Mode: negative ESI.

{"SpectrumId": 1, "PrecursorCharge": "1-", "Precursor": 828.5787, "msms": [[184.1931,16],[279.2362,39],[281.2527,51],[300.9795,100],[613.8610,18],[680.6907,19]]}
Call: Ion formula probably C45H83NO10P-. A better scan would help confirm this. Much of the strong signal is not assigned to this ion. RT = 430 s CE 40.

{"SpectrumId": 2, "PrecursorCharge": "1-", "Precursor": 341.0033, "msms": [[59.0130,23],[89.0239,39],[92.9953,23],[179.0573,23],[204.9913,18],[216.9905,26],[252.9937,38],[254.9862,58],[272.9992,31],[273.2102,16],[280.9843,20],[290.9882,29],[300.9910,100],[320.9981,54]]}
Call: No confident match or formula. The spectrum may be mixed. RT = 428 s CE 40.

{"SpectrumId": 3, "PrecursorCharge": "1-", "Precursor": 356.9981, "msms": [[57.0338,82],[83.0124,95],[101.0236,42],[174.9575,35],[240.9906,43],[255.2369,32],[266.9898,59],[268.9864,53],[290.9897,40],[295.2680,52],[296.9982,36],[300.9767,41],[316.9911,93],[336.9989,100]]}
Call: Unassigned. The spectrum may be mixed. RT = 428 s CE 40.

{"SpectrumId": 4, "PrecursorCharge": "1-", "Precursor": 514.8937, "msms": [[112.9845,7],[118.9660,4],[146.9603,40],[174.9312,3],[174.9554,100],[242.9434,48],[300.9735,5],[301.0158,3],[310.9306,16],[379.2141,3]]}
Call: Reads as inorganic or metal-containing ion. A better scan would help confirm this. Estimated probability 0.78. RT = 430 s CE 40.

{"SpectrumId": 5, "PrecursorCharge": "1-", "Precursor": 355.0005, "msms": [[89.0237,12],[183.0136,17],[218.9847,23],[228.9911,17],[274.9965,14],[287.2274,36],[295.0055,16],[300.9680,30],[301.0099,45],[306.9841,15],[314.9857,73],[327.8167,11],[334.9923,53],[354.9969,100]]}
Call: Mass differences fit HF to 334.9923, 3 H2O to 300.9680. The spectrum may be mixed. RT = 429 s CE 40.

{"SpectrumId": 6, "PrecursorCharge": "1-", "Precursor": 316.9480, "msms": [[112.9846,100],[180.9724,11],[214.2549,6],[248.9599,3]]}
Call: Likely salt cluster ion: C5HO6F6Na2-. Estimated probability 0.95. RT = 429 s CE 40.

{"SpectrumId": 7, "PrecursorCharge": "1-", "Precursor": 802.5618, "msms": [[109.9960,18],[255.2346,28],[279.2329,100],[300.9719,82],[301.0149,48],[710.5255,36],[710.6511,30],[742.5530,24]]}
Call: Ion formula probably C43H81NO10P-. A better scan would help confirm this. RT = 430 s CE 40.

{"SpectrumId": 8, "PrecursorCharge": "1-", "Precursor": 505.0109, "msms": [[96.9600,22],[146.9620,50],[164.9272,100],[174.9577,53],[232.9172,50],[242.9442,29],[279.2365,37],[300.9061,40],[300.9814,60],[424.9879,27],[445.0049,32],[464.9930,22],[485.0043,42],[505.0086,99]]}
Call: Reads as inorganic or metal-containing ion. A better scan would help confirm this. Estimated probability 0.78. The spectrum may be mixed. RT = 428 s CE 40.

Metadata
Sample origin: Triticum aestivum
MS platform: Thermo Q Exactive HF-X Orbitrap
Study design: Two high-quality wheat cultivars with different processing quality were compared by untargeted metabolomics of mature grains. The design compares cultivar ZM7698 with ZM22 (the control), with six replicates each, in positive and negative ionisation modes.
Method: negative polarity, C18
Strain: Zhengmai 7698
Extract: 80% methanol
Material: grain
Sample metadata: chromatography: Reversed phase; Thermo Hypersil GOLD C18 (100 x 2.1mm, 1.9um)
Study: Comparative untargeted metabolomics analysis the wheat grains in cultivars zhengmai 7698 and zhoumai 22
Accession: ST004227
